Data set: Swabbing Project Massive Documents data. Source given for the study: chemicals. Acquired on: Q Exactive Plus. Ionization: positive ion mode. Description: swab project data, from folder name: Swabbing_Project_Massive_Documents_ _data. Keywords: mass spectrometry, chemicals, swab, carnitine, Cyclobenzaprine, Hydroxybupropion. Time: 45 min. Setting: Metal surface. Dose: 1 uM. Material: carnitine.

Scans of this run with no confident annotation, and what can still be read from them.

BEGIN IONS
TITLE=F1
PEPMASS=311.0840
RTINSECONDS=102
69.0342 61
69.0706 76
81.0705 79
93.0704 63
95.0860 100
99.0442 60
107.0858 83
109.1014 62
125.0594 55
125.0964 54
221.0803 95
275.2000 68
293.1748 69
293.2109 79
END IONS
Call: Likely calcium adduct ion: CaC16H17NO3+. This scan alone may not settle the call. (p = 0.72)

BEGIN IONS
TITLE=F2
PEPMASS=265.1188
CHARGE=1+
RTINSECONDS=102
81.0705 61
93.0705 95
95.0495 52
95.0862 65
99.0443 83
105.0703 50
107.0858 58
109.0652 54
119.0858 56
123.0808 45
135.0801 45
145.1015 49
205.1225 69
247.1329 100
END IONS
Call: Composition C13H17N2O4+; not identified further. Likely class: Carboxylic acids and derivatives. This scan alone may not settle the call. (p = 0.98).
Peaks:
- 145.1015: C11H13+
- 135.0801: C9H11O+
- 123.0808: C8H11O+
- 119.0858: C9H11+
- 109.0652: C7H9O+
- 107.0858: C8H11+
- 105.0703: C8H9+
- 99.0443: C5H7O2+
- 95.0862: C7H11+
- 95.0495: C6H7O+
- 93.0705: C7H9+
- 81.0705: C6H9+

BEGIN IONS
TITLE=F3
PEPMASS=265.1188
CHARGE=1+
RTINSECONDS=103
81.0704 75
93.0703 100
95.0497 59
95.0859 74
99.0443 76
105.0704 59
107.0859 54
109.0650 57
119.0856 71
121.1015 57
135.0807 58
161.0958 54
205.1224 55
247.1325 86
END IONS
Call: [M+H]+ of C13H16N2O4, probably Phenylacetylglutamine, NC(=O)CCC(NC(=O)Cc1ccccc1)C(=O)O. Likely class: Carboxylic acids and derivatives. This scan alone may not settle the call. (p = 0.74).
Peaks:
- 161.0958: C11H13O+
- 135.0807: C9H11O+
- 121.1015: C9H13+
- 119.0856: C9H11+
- 109.0650: C7H9O+
- 107.0859: C8H11+
- 105.0704: C8H9+
- 99.0443: C5H7O2+
- 95.0859: C7H11+
- 95.0497: C6H7O+
- 93.0703: C7H9+ (*Cc1ccccc1)
- 81.0704: C6H9+
Candidates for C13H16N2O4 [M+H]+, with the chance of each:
- Phenylacetylglutamine, NC(=O)CCC(NC(=O)Cc1ccccc1)C(=O)O 0.74
- other 0.26

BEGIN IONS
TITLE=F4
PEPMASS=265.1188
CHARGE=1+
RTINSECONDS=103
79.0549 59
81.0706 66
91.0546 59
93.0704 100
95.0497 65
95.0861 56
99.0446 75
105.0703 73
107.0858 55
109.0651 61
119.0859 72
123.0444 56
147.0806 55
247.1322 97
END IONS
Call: [M+H]+ of C13H16N2O4, probably Phenylacetylglutamine, NC(=O)CCC(NC(=O)Cc1ccccc1)C(=O)O. This scan alone may not settle the call. (p = 0.74).
Peaks:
- 147.0806: C10H11O+
- 123.0444: C7H7O2+
- 119.0859: C9H11+
- 109.0651: C7H9O+
- 107.0858: C8H11+
- 105.0703: C8H9+
- 99.0446: C5H7O2+
- 95.0861: C7H11+
- 95.0497: C6H7O+
- 93.0704: C7H9+ (*Cc1ccccc1)
- 91.0546: C7H7+ benzyl/tropylium
- 81.0706: C6H9+
- 79.0549: C6H7+ (*c1ccccc1)
Candidates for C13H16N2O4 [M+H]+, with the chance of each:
- Phenylacetylglutamine, NC(=O)CCC(NC(=O)Cc1ccccc1)C(=O)O 0.74
- other 0.26

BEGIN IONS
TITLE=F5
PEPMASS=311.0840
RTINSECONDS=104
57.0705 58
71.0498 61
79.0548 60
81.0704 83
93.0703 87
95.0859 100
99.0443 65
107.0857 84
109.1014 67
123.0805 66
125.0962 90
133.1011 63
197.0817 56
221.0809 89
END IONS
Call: Likely calcium adduct ion: CaC16H17NO3+. This scan alone may not settle the call. (p = 0.72)

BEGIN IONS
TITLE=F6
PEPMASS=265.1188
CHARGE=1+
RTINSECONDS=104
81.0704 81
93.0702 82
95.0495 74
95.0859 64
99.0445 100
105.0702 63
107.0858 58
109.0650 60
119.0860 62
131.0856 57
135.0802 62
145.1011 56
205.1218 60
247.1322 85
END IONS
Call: [M+H]+ of C13H16N2O4, probably Phenylacetylglutamine, NC(=O)CCC(NC(=O)Cc1ccccc1)C(=O)O. Likely class: Carboxylic acids and derivatives. This scan alone may not settle the call. (p = 0.72).
Peaks:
- 145.1011: C11H13+
- 135.0802: C9H11O+
- 131.0856: C10H11+
- 119.0860: C9H11+
- 109.0650: C7H9O+
- 107.0858: C8H11+
- 105.0702: C8H9+
- 99.0445: C5H7O2+
- 95.0859: C7H11+
- 95.0495: C6H7O+
- 93.0702: C7H9+ (*Cc1ccccc1)
- 81.0704: C6H9+
Candidates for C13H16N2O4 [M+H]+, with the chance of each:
- Phenylacetylglutamine, NC(=O)CCC(NC(=O)Cc1ccccc1)C(=O)O 0.72
- (2-phenylacetyl) (2S)-2,5-diamino-5-oxopentanoate, NC(=O)CCC(N)C(=O)OC(=O)Cc1ccccc1 0.04
- other 0.24

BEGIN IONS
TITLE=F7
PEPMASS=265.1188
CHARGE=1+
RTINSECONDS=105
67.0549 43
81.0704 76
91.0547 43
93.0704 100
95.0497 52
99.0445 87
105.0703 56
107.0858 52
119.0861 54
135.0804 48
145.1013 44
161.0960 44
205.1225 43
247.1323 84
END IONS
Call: [M+H]+ of C13H16N2O4, probably Phenylacetylglutamine, NC(=O)CCC(NC(=O)Cc1ccccc1)C(=O)O. This scan alone may not settle the call. (p = 0.72).
Peaks:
- 161.0960: C11H13O+
- 145.1013: C11H13+
- 135.0804: C9H11O+
- 119.0861: C9H11+
- 107.0858: C8H11+
- 105.0703: C8H9+
- 99.0445: C5H7O2+
- 95.0497: C6H7O+
- 93.0704: C7H9+ (*Cc1ccccc1)
- 91.0547: C7H7+ benzyl/tropylium
- 81.0704: C6H9+
- 67.0549: C5H7+
Candidates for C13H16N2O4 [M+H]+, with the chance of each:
- Phenylacetylglutamine, NC(=O)CCC(NC(=O)Cc1ccccc1)C(=O)O 0.72
- (2-phenylacetyl) (2S)-2,5-diamino-5-oxopentanoate, NC(=O)CCC(N)C(=O)OC(=O)Cc1ccccc1 0.04
- other 0.24

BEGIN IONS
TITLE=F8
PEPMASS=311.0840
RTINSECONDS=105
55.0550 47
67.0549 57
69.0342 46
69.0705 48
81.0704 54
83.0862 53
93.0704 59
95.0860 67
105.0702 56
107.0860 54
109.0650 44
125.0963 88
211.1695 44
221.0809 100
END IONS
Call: Likely calcium adduct ion: CaC16H17NO3+. This scan alone may not settle the call. (p = 0.72)

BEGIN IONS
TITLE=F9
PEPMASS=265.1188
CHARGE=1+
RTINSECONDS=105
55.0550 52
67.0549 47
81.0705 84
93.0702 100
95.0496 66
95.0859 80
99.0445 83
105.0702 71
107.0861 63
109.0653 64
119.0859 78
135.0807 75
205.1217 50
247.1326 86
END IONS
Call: [M+H]+ of C13H16N2O4, probably Phenylacetylglutamine, NC(=O)CCC(NC(=O)Cc1ccccc1)C(=O)O. This scan alone may not settle the call. (p = 0.75).
Peaks:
- 135.0807: C9H11O+
- 119.0859: C9H11+
- 109.0653: C7H9O+
- 107.0861: C8H11+
- 105.0702: C8H9+
- 99.0445: C5H7O2+
- 95.0859: C7H11+
- 95.0496: C6H7O+
- 93.0702: C7H9+ (*Cc1ccccc1)
- 81.0705: C6H9+
- 67.0549: C5H7+
- 55.0550: C4H7+
Candidates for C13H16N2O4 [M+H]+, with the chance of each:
- Phenylacetylglutamine, NC(=O)CCC(NC(=O)Cc1ccccc1)C(=O)O 0.75
- other 0.25

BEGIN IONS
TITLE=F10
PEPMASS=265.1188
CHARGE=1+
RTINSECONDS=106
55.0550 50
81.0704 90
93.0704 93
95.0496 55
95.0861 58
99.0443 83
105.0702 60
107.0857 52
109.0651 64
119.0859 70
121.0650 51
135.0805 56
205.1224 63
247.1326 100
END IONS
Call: Composition C13H17N2O4+; not identified further. This scan alone may not settle the call. (p = 0.98).
Peaks:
- 135.0805: C9H11O+
- 121.0650: C8H9O+
- 119.0859: C9H11+
- 109.0651: C7H9O+
- 107.0857: C8H11+
- 105.0702: C8H9+
- 99.0443: C5H7O2+
- 95.0861: C7H11+
- 95.0496: C6H7O+
- 93.0704: C7H9+
- 81.0704: C6H9+
- 55.0550: C4H7+

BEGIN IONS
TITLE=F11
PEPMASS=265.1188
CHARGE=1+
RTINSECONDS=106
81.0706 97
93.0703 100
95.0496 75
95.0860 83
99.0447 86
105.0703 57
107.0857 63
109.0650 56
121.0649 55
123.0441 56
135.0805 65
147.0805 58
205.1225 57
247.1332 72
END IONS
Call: Phenylacetylglutamine, NC(=O)CCC(NC(=O)Cc1ccccc1)C(=O)O; C13H16N2O4, [M+H]+. No standard was run. This scan alone may not settle the call. (p = 0.93).
Peaks:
- 147.0805: C10H11O+
- 135.0805: C9H11O+
- 123.0441: C7H7O2+
- 121.0649: C8H9O+ (*C(=O)Cc1ccccc1)
- 109.0650: C7H9O+
- 107.0857: C8H11+
- 105.0703: C8H9+
- 99.0447: C5H7O2+
- 95.0860: C7H11+
- 95.0496: C6H7O+
- 93.0703: C7H9+ (*Cc1ccccc1)
- 81.0706: C6H9+
Candidates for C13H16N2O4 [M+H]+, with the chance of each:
- Phenylacetylglutamine, NC(=O)CCC(NC(=O)Cc1ccccc1)C(=O)O 0.93
- other 0.07

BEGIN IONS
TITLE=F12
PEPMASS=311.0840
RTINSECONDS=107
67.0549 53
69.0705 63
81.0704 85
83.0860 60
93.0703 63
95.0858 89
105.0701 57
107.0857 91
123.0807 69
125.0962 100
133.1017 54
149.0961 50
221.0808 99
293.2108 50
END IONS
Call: Likely calcium adduct ion: CaC16H17NO3+. This scan alone may not settle the call. (p = 0.72)

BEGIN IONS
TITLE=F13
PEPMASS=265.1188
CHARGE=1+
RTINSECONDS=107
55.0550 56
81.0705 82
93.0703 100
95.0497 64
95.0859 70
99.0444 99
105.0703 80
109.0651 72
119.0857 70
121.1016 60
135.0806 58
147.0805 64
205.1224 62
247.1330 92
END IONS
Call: [M+H]+ of C13H16N2O4, probably Phenylacetylglutamine, NC(=O)CCC(NC(=O)Cc1ccccc1)C(=O)O. This scan alone may not settle the call. (p = 0.74).
Peaks:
- 147.0805: C10H11O+
- 135.0806: C9H11O+
- 121.1016: C9H13+
- 119.0857: C9H11+
- 109.0651: C7H9O+
- 105.0703: C8H9+
- 99.0444: C5H7O2+
- 95.0859: C7H11+
- 95.0497: C6H7O+
- 93.0703: C7H9+ (*Cc1ccccc1)
- 81.0705: C6H9+
- 55.0550: C4H7+
Candidates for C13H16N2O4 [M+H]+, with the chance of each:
- Phenylacetylglutamine, NC(=O)CCC(NC(=O)Cc1ccccc1)C(=O)O 0.74
- other 0.26

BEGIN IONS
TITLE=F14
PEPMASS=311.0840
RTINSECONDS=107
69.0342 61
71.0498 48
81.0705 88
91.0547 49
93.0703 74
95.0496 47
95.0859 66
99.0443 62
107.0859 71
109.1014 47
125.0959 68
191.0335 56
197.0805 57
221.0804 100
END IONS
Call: Likely calcium adduct ion: CaC16H17NO3+. This scan alone may not settle the call. (p = 0.72)

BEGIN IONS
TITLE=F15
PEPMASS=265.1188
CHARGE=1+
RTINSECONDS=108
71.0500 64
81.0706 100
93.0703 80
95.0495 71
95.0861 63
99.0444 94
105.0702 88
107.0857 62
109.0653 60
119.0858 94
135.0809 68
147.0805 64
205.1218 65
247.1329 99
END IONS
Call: [M+H]+ of C13H16N2O4, probably Phenylacetylglutamine, NC(=O)CCC(NC(=O)Cc1ccccc1)C(=O)O. This scan alone may not settle the call. (p = 0.72).
Peaks:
- 147.0805: C10H11O+
- 135.0809: C9H11O+
- 119.0858: C9H11+
- 109.0653: C7H9O+
- 107.0857: C8H11+
- 105.0702: C8H9+
- 99.0444: C5H7O2+
- 95.0861: C7H11+
- 95.0495: C6H7O+
- 93.0703: C7H9+ (*Cc1ccccc1)
- 81.0706: C6H9+
- 71.0500: C4H7O+
Candidates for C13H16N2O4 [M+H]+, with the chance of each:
- Phenylacetylglutamine, NC(=O)CCC(NC(=O)Cc1ccccc1)C(=O)O 0.72
- other 0.28

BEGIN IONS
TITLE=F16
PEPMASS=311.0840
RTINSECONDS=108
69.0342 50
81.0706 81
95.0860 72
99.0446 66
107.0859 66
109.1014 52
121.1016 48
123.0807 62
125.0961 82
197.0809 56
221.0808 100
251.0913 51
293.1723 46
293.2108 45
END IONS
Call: Likely calcium adduct ion: CaC16H17NO3+. This scan alone may not settle the call. (p = 0.72)

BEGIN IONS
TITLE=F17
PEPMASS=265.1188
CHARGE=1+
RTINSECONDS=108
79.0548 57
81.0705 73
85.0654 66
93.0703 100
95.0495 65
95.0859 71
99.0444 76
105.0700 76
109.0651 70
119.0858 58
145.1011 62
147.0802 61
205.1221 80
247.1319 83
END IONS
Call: [M+H]+ of C13H16N2O4, probably Phenylacetylglutamine, NC(=O)CCC(NC(=O)Cc1ccccc1)C(=O)O. Likely class: Carboxylic acids and derivatives. This scan alone may not settle the call. (p = 0.72).
Peaks:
- 147.0802: C10H11O+
- 145.1011: C11H13+
- 119.0858: C9H11+
- 109.0651: C7H9O+
- 105.0700: C8H9+
- 99.0444: C5H7O2+
- 95.0859: C7H11+
- 95.0495: C6H7O+
- 93.0703: C7H9+ (*Cc1ccccc1)
- 85.0654: C5H9O+
- 81.0705: C6H9+
- 79.0548: C6H7+ (*c1ccccc1)
Candidates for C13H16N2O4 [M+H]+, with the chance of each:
- Phenylacetylglutamine, NC(=O)CCC(NC(=O)Cc1ccccc1)C(=O)O 0.72
- other 0.28

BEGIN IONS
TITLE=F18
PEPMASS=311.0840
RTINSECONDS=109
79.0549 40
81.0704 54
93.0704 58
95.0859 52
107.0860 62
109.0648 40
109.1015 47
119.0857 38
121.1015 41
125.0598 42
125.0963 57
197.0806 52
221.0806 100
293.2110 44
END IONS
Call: Likely calcium adduct ion: CaC16H17NO3+. This scan alone may not settle the call. (p = 0.72)

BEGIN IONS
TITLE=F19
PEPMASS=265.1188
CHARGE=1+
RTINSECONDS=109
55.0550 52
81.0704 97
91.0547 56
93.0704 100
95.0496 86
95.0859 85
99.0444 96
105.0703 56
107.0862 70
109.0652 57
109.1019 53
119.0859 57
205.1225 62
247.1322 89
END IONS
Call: [M+H]+ of C13H16N2O4, probably Phenylacetylglutamine, NC(=O)CCC(NC(=O)Cc1ccccc1)C(=O)O. This scan alone may not settle the call. (p = 0.72).
Peaks:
- 119.0859: C9H11+
- 109.1019: C8H13+
- 109.0652: C7H9O+
- 107.0862: C8H11+
- 105.0703: C8H9+
- 99.0444: C5H7O2+
- 95.0859: C7H11+
- 95.0496: C6H7O+
- 93.0704: C7H9+ (*Cc1ccccc1)
- 91.0547: C7H7+ benzyl/tropylium
- 81.0704: C6H9+
- 55.0550: C4H7+
Candidates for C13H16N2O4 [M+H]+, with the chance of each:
- Phenylacetylglutamine, NC(=O)CCC(NC(=O)Cc1ccccc1)C(=O)O 0.72
- other 0.28

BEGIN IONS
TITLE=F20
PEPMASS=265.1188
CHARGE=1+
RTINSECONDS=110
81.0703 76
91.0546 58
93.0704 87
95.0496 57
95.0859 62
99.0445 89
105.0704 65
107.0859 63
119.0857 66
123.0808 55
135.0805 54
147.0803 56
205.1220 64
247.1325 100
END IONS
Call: Composition C13H17N2O4+; not identified further. Likely class: Carboxylic acids and derivatives. This scan alone may not settle the call. (p = 0.98).
Peaks:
- 147.0803: C10H11O+
- 135.0805: C9H11O+
- 123.0808: C8H11O+
- 119.0857: C9H11+
- 107.0859: C8H11+
- 105.0704: C8H9+
- 99.0445: C5H7O2+
- 95.0859: C7H11+
- 95.0496: C6H7O+
- 93.0704: C7H9+
- 91.0546: C7H7+
- 81.0703: C6H9+

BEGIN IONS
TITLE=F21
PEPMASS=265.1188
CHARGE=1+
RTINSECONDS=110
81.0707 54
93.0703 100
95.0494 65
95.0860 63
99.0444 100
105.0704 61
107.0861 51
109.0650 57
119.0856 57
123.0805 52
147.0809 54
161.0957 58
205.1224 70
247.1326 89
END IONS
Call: [M+H]+ of C13H16N2O4, probably Phenylacetylglutamine, NC(=O)CCC(NC(=O)Cc1ccccc1)C(=O)O. This scan alone may not settle the call. (p = 0.73).
Peaks:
- 161.0957: C11H13O+
- 147.0809: C10H11O+
- 123.0805: C8H11O+
- 119.0856: C9H11+
- 109.0650: C7H9O+
- 107.0861: C8H11+
- 105.0704: C8H9+
- 99.0444: C5H7O2+
- 95.0860: C7H11+
- 95.0494: C6H7O+
- 93.0703: C7H9+ (*Cc1ccccc1)
- 81.0707: C6H9+
Candidates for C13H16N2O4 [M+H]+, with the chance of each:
- Phenylacetylglutamine, NC(=O)CCC(NC(=O)Cc1ccccc1)C(=O)O 0.73
- other 0.27

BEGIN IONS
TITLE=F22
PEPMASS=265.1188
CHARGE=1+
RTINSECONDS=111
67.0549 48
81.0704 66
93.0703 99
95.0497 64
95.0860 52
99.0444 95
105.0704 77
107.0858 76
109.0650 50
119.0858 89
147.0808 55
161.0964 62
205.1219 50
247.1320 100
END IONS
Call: Composition C13H17N2O4+; not identified further. This scan alone may not settle the call. (p = 0.98).
Peaks:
- 161.0964: C11H13O+
- 147.0808: C10H11O+
- 119.0858: C9H11+
- 109.0650: C7H9O+
- 107.0858: C8H11+
- 105.0704: C8H9+
- 99.0444: C5H7O2+
- 95.0860: C7H11+
- 95.0497: C6H7O+
- 93.0703: C7H9+
- 81.0704: C6H9+
- 67.0549: C5H7+

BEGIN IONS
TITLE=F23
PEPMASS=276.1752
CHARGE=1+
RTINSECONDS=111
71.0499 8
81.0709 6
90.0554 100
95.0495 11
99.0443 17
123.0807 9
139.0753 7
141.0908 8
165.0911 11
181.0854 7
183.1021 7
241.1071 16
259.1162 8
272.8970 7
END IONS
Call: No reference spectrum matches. No confident formula. Low-mass fragments fit 90.0554 C3H8NO2+, 81.0709 C6H9+, 71.0499 C4H7O+.

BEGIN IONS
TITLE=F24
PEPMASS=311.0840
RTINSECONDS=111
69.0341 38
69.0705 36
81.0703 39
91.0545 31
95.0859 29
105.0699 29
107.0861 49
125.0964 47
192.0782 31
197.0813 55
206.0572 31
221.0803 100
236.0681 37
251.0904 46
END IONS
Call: Likely calcium adduct ion: CaC16H17NO3+. This scan alone may not settle the call. (p = 0.72)

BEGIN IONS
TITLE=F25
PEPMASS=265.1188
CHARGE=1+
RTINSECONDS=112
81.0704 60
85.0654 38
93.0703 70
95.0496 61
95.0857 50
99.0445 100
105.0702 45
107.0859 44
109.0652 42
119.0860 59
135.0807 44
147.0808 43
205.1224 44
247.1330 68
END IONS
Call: [M+H]+ of C13H16N2O4, probably Phenylacetylglutamine, NC(=O)CCC(NC(=O)Cc1ccccc1)C(=O)O. This scan alone may not settle the call. (p = 0.73).
Peaks:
- 147.0808: C10H11O+
- 135.0807: C9H11O+
- 119.0860: C9H11+
- 109.0652: C7H9O+
- 107.0859: C8H11+
- 105.0702: C8H9+
- 99.0445: C5H7O2+
- 95.0857: C7H11+
- 95.0496: C6H7O+
- 93.0703: C7H9+ (*Cc1ccccc1)
- 85.0654: C5H9O+
- 81.0704: C6H9+
Candidates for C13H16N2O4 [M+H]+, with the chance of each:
- Phenylacetylglutamine, NC(=O)CCC(NC(=O)Cc1ccccc1)C(=O)O 0.73
- other 0.27

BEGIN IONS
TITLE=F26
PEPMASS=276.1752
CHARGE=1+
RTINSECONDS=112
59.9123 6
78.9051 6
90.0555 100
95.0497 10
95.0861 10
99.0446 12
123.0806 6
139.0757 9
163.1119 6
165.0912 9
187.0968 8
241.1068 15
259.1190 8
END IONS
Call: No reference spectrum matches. No confident formula. Low-mass fragments fit 95.0861 C7H11+, 90.0555 C3H8NO2+.

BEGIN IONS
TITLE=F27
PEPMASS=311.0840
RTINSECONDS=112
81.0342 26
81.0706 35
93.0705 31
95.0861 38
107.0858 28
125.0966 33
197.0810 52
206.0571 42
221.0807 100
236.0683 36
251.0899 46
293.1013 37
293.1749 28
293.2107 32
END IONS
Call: Likely calcium adduct ion: CaC16H17NO3+. This scan alone may not settle the call. (p = 0.72)

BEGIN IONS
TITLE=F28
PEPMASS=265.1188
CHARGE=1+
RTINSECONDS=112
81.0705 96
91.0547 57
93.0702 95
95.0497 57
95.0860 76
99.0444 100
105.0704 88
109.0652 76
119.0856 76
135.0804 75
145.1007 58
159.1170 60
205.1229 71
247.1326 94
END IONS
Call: [M+H]+ of C13H16N2O4, probably Phenylacetylglutamine, NC(=O)CCC(NC(=O)Cc1ccccc1)C(=O)O. This scan alone may not settle the call. (p = 0.73).
Peaks:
- 159.1170: C12H15+
- 145.1007: C11H13+
- 135.0804: C9H11O+
- 119.0856: C9H11+
- 109.0652: C7H9O+
- 105.0704: C8H9+
- 99.0444: C5H7O2+
- 95.0860: C7H11+
- 95.0497: C6H7O+
- 93.0702: C7H9+ (*Cc1ccccc1)
- 91.0547: C7H7+ benzyl/tropylium
- 81.0705: C6H9+
Candidates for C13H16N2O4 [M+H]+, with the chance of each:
- Phenylacetylglutamine, NC(=O)CCC(NC(=O)Cc1ccccc1)C(=O)O 0.73
- other 0.27

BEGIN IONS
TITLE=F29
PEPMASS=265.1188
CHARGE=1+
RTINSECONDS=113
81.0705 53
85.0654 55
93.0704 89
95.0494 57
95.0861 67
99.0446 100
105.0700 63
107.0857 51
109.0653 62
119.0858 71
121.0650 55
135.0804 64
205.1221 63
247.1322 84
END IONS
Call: [M+H]+ of C13H16N2O4, probably Phenylacetylglutamine, NC(=O)CCC(NC(=O)Cc1ccccc1)C(=O)O. Likely class: Carboxylic acids and derivatives. This scan alone may not settle the call. (p = 0.74).
Peaks:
- 135.0804: C9H11O+
- 121.0650: C8H9O+ (*C(=O)Cc1ccccc1)
- 119.0858: C9H11+
- 109.0653: C7H9O+
- 107.0857: C8H11+
- 105.0700: C8H9+
- 99.0446: C5H7O2+
- 95.0861: C7H11+
- 95.0494: C6H7O+
- 93.0704: C7H9+ (*Cc1ccccc1)
- 85.0654: C5H9O+
- 81.0705: C6H9+
Candidates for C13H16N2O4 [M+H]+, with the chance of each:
- Phenylacetylglutamine, NC(=O)CCC(NC(=O)Cc1ccccc1)C(=O)O 0.74
- other 0.26
